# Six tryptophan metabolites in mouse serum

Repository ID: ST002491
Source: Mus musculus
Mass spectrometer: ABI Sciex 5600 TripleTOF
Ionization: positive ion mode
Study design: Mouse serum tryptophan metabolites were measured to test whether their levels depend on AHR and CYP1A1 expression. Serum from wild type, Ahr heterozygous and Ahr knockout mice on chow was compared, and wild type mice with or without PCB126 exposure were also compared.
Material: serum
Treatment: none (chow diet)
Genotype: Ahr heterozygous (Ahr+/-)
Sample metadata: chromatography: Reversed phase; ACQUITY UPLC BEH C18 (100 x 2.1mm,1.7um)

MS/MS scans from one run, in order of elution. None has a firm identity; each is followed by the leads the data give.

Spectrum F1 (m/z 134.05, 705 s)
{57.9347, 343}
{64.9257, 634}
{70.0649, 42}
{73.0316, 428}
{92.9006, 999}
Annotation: Likely inorganic or metal-containing ion. A better scan would help confirm this.

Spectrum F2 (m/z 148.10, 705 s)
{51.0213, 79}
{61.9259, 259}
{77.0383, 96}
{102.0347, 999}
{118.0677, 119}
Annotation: Likely inorganic or metal-containing ion. A better scan would help confirm this.

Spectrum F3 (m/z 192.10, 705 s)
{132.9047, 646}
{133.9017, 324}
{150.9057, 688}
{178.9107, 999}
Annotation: Likely inorganic or metal-containing ion.

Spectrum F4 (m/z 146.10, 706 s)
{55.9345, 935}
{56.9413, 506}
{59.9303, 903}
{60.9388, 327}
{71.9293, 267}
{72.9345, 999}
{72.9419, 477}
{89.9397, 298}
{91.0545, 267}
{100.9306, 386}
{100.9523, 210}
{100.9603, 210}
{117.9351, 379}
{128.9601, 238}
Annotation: Likely inorganic or metal-containing ion.

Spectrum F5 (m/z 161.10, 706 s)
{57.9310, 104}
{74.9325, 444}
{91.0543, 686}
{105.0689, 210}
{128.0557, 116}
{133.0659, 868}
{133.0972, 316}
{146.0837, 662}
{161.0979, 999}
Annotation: Likely inorganic or metal-containing ion. A better scan would help confirm this.

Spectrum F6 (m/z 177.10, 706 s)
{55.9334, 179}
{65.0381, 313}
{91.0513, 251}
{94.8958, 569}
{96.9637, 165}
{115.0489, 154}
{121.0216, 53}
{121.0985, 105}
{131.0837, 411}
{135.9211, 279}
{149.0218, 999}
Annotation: Likely inorganic or metal-containing ion. A better scan would help confirm this.

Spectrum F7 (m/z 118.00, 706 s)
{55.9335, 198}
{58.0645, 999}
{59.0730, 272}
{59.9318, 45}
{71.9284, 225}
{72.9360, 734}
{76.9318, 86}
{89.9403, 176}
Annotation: Likely inorganic or metal-containing ion.

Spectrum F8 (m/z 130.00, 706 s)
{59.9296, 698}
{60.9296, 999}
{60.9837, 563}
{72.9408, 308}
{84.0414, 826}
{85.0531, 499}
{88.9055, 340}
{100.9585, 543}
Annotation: Likely inorganic or metal-containing ion.

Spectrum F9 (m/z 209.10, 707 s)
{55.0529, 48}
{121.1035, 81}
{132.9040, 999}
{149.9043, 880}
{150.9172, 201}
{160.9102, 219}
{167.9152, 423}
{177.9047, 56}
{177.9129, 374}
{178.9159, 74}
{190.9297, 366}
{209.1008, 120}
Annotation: Likely inorganic or metal-containing ion.

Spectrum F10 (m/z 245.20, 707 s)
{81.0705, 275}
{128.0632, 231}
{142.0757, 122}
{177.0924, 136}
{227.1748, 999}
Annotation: Likely inorganic or metal-containing ion. A better scan would help confirm this.

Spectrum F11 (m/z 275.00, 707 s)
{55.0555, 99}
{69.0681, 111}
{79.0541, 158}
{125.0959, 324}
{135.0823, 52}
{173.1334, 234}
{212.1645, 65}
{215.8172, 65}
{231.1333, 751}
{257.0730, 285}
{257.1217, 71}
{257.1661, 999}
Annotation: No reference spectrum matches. No formula scored well.

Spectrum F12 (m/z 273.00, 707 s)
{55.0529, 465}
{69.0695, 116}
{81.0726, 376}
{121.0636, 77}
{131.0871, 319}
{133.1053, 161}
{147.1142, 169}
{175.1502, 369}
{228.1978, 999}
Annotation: Likely inorganic or metal-containing ion. A better scan would help confirm this.

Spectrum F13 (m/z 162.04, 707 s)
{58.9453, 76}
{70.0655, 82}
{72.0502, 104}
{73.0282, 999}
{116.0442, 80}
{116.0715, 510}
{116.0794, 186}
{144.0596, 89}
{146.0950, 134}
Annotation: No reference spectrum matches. No formula scored well. Small ions: 73.0282 C3H5O2+.

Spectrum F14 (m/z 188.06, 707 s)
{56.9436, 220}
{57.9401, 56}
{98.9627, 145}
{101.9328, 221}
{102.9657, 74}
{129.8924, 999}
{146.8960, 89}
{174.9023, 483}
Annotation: Likely inorganic or metal-containing ion. A better scan would help confirm this.

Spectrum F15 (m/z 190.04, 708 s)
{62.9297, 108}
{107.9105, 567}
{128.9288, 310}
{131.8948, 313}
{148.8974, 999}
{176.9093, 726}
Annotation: Likely inorganic or metal-containing ion. A better scan would help confirm this.
